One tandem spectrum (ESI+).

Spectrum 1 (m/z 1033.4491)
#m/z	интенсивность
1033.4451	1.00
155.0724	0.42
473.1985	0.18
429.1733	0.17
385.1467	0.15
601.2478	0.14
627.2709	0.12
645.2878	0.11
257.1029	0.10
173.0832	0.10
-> Ion formula probably C48H73O24+. Another ion of the same compound would help confirm this. Observed at 4.7 min.

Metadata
Listed for the study as a whole: Homo sapiens, environmental samples
Mass spectrometer: Orbitrap (Q-Exactive)
Study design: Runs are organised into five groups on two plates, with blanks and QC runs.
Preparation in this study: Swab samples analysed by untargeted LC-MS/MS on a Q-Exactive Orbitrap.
Sample: material: swab
Repository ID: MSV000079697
